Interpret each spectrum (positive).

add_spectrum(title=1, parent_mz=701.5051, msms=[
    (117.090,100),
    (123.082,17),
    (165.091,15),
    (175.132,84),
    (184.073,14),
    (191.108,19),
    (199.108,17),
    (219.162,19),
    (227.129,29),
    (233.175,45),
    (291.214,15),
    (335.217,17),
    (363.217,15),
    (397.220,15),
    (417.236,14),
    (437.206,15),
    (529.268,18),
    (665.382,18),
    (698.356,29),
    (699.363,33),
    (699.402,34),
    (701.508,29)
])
Unassigned. RT = 306 s

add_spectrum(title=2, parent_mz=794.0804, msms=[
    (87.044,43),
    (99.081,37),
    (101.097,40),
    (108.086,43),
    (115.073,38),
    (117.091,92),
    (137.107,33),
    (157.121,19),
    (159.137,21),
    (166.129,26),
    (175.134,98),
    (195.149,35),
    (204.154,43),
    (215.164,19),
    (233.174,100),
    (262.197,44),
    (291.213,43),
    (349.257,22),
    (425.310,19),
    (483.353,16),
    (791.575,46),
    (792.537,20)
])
Fragments with one fitting formula: 137.107 C8H13N2+, 117.091 C6H13O2+, 101.097 C6H13O+, 99.081 C6H11O+, 87.044 C4H7O2+. RT = 505 s

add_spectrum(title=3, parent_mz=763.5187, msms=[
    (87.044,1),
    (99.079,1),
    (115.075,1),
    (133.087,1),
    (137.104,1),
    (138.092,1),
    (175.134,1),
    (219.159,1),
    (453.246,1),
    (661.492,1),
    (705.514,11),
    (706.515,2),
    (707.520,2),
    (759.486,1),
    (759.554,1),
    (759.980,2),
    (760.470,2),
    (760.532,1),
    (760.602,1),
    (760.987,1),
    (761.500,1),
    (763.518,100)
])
Fragments with one fitting formula: 115.075 C6H11O2+, 87.044 C4H7O2+. RT = 455 s

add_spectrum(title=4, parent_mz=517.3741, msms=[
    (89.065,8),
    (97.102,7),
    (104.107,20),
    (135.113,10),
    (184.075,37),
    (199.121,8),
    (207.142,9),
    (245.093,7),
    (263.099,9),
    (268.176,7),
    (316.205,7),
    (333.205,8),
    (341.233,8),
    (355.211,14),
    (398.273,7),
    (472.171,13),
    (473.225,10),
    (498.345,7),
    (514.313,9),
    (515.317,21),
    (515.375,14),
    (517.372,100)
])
Fragments with one fitting formula: 104.107 C5H14NO+, 97.102 C7H13+. Possible markers: 104.107 (choline). RT = 346 s

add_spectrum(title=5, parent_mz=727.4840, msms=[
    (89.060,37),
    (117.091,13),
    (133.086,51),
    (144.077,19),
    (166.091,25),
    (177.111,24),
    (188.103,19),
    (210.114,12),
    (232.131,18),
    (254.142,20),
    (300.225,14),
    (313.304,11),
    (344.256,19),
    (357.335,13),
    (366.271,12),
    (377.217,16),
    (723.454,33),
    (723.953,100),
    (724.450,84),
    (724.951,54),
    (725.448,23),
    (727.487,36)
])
Fragments with one fitting formula: 133.086 C6H13O3+, 117.091 C6H13O2+, 89.060 C4H9O2+. Possible markers: 133.086 (polyethylene glycol unit), 89.060 (polyethylene glycol unit). RT = 439 s

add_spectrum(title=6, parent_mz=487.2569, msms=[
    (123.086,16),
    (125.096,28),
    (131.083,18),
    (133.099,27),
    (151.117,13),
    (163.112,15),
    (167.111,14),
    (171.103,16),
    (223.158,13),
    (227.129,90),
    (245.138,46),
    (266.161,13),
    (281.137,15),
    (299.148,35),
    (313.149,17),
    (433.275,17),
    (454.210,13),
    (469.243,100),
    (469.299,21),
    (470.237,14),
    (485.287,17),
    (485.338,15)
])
Fragments with one fitting formula: 163.112 C11H15O+, 125.096 C8H13O+. RT = 264 s

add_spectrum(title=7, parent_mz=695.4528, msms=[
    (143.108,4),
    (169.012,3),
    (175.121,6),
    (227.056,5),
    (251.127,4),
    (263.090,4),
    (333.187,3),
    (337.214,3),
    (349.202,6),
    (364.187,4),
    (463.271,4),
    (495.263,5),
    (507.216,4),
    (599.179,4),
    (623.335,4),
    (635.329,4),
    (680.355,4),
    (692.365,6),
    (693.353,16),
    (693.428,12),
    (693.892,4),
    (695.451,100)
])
No annotation. RT = 275 s

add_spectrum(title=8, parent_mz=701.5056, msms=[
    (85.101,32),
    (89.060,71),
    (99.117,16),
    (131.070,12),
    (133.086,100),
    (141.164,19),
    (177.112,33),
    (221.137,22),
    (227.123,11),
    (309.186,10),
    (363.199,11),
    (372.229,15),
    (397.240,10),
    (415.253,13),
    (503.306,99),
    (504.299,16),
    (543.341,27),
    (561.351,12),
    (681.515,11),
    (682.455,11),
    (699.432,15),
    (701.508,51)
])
Fragments with one fitting formula: 141.164 C10H21+, 133.086 C6H13O3+, 131.070 C6H11O3+, 89.060 C4H9O2+, 85.101 C6H13+. Possible markers: 133.086 (polyethylene glycol unit), 89.060 (polyethylene glycol unit). RT = 360 s

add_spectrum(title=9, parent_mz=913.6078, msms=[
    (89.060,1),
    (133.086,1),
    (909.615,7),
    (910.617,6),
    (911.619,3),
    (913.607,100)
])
Fragments with one fitting formula: 133.086 C6H13O3+, 89.060 C4H9O2+. RT = 379 s

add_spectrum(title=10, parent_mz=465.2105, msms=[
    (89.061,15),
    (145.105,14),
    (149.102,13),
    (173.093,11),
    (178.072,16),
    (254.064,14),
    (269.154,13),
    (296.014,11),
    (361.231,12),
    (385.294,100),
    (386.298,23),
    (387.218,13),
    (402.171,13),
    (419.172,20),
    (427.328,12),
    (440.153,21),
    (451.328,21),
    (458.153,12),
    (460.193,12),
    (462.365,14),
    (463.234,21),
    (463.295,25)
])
No confident match or formula. RT = 327 s

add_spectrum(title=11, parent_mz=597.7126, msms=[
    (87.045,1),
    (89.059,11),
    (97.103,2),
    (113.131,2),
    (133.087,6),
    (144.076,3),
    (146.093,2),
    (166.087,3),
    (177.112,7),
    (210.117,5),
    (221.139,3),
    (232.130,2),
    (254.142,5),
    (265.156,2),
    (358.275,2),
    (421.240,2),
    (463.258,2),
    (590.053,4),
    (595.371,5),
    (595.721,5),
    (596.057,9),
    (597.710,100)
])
Fragments with one fitting formula: 144.076 C5H10N3O2+, 89.059 C4H9O2+. Possible markers: 89.059 (polyethylene glycol unit). RT = 466 s

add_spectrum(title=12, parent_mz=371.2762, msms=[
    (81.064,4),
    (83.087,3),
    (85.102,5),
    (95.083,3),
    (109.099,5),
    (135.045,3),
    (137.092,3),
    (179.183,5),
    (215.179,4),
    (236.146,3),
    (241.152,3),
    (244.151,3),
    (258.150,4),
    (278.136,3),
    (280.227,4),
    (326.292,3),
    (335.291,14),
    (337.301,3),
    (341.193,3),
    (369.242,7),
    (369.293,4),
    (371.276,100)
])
Not annotated. RT = 358 s

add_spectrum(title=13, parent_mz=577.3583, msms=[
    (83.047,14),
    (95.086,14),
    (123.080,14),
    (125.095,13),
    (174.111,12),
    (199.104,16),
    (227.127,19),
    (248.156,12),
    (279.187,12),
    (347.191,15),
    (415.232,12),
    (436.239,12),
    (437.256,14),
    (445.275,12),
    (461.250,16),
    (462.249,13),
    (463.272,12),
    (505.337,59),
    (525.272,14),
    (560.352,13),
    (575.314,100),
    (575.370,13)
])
Fragments with one fitting formula: 123.080 C8H11O+, 95.086 C7H11+. RT = 273 s

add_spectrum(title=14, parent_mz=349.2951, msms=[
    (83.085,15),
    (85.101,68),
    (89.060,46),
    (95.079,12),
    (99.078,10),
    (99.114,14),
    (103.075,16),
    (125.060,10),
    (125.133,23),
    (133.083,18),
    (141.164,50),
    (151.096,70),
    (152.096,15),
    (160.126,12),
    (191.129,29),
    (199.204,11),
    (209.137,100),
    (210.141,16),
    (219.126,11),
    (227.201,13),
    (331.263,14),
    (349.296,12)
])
Tentative composition C19H41O5+. Confidence 0.59. RT = 366 s.
Structure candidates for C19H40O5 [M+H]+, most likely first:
- 2-[2-[2-[2-(4-methyldecoxy)ethoxy]ethoxy]ethoxy]ethanol, CCCCCCC(C)CCCOCCOCCOCCOCCO: 9%
- 2-[2-[2-[2-(7-methyldecoxy)ethoxy]ethoxy]ethoxy]ethanol, CCCC(C)CCCCCCOCCOCCOCCOCCO: 6%
- 2-[2-[2-(2-undecoxyethoxy)ethoxy]ethoxy]ethanol, CCCCCCCCCCCOCCOCCOCCOCCO: 5%
- 2-[2-[2-[2-(3-ethylnonoxy)ethoxy]ethoxy]ethoxy]ethanol, CCCCCCC(CC)CCOCCOCCOCCOCCO: 5%
- 2-[2-[2-[2-(5-methyldecoxy)ethoxy]ethoxy]ethoxy]ethanol, CCCCCC(C)CCCCOCCOCCOCCOCCO: 4%
- other: 71%
Peak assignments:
- 83.085 = C6H11+
- 85.101 = C6H13+
- 103.075 = C5H11O2+
- 125.060 = C7H9O2+
- 125.133 = C9H17+
- 141.164 = C10H21+
- 151.096 = C6H15O4+
- 209.137 = C9H21O5+
- 349.296 = C19H41O5+ (precursor)

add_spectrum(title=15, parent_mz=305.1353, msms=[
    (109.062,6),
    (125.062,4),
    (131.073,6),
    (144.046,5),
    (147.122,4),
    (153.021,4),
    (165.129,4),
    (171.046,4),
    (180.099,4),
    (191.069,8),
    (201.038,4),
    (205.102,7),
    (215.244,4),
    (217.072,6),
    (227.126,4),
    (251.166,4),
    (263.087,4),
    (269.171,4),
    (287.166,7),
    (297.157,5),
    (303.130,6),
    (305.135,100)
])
Tentative composition C15H22NaO5+. RT = 191 s

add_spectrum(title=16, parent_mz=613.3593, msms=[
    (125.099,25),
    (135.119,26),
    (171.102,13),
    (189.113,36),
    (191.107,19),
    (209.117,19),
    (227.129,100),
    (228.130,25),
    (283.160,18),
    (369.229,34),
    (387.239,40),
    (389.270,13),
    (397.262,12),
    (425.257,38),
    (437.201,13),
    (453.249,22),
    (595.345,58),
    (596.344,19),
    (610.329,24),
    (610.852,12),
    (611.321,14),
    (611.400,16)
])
Fragments with one fitting formula: 171.102 C9H15O3+. RT = 319 s

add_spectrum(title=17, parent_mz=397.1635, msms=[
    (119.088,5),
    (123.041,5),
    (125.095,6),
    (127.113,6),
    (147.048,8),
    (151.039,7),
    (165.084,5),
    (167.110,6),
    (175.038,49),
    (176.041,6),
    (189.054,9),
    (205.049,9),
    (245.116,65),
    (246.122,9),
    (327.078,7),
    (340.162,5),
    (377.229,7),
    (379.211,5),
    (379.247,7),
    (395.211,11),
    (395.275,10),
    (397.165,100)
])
Tentative composition C23H25O6+. This scan alone may not settle the call. Confidence 0.80. RT = 244 s.
Peak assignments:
- 125.095 = C8H13O+
- 151.039 = C8H7O3+
- 175.038 = C10H7O3+
- 189.054 = C11H9O3+
- 205.049 = C11H9O4+
- 245.116 = C15H17O3+
- 397.165 = C23H25O6+ (precursor)

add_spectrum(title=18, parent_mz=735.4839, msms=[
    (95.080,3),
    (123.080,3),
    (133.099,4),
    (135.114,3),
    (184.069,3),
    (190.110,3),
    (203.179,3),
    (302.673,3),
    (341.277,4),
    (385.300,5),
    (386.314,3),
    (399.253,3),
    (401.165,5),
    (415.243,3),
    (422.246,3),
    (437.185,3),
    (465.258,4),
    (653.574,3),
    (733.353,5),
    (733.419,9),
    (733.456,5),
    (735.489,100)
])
Unassigned. RT = 333 s

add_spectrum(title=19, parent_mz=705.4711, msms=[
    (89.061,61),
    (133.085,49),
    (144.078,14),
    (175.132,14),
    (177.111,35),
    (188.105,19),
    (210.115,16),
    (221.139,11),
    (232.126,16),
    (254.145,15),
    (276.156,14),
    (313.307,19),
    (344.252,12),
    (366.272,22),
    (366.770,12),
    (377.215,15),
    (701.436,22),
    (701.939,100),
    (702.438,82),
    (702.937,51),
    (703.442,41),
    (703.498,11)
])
Fragments with one fitting formula: 133.085 C6H13O3+. Possible markers: 133.085 (polyethylene glycol unit). RT = 440 s

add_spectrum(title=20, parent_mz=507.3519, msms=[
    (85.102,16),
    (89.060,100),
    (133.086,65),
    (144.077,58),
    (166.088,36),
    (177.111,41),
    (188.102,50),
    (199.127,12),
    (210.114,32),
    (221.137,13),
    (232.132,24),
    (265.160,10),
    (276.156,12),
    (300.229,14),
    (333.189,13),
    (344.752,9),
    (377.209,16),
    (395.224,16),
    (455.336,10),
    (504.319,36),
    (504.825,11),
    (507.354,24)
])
Fragments with one fitting formula: 133.086 C6H13O3+, 89.060 C4H9O2+. Possible markers: 133.086 (polyethylene glycol unit), 89.060 (polyethylene glycol unit). RT = 450 s

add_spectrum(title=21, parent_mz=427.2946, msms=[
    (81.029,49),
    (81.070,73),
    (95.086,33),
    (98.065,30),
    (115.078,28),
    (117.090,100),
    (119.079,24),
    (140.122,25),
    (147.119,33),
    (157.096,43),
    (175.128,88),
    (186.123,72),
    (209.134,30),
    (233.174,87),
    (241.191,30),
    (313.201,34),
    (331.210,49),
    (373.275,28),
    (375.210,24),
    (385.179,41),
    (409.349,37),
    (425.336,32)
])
Fragments with one fitting formula: 95.086 C7H11+, 81.070 C6H9+. RT = 355 s

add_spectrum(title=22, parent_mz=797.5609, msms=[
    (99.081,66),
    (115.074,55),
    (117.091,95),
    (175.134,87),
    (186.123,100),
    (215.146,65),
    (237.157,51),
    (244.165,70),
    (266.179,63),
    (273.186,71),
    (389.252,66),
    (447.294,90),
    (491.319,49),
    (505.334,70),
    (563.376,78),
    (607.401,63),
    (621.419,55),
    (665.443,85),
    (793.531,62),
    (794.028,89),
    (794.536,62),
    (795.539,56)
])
Fragments with one fitting formula: 117.091 C6H13O2+, 99.081 C6H11O+. RT = 495 s
